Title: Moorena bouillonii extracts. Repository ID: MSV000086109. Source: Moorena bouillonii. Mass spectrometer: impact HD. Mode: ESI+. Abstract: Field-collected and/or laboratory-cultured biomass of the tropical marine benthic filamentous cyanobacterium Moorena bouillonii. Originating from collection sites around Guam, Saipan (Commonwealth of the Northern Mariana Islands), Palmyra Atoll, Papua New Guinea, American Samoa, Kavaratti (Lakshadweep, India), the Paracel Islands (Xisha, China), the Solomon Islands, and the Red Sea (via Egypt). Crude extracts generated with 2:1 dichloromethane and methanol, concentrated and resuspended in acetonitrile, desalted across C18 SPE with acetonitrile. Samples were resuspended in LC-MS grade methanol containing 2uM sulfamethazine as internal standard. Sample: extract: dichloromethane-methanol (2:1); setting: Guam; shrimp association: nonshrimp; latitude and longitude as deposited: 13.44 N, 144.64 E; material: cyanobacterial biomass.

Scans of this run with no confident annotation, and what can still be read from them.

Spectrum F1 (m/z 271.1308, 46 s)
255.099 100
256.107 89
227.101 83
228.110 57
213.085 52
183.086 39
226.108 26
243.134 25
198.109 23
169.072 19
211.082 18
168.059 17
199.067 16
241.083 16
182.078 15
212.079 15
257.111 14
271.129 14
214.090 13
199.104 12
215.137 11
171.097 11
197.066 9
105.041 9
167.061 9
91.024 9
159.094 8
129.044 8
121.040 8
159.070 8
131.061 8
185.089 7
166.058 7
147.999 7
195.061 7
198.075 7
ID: Neutral losses: CO to 243.134. No formula scored well. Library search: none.

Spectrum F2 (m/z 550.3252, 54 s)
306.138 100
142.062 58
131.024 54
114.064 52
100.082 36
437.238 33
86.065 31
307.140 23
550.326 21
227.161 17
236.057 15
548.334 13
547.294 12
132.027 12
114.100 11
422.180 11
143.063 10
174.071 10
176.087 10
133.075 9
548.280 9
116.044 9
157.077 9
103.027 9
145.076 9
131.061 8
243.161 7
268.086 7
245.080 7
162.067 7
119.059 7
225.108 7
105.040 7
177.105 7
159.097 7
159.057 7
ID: Fragments with one fitting formula: 145.076 C9H9N2+, 133.075 C8H9N2+, 131.061 C8H7N2+. No formula scored well. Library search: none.

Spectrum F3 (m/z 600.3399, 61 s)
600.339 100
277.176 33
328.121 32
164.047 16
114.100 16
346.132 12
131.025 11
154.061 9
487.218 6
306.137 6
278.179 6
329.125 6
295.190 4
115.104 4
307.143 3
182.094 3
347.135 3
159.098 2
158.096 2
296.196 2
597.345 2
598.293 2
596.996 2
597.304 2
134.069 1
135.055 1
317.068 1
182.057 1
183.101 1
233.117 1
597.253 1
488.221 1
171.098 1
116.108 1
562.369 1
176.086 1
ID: Fragments with one fitting formula: 158.096 C11H12N+, 154.061 C6H8N3O2+. No formula scored well. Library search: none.
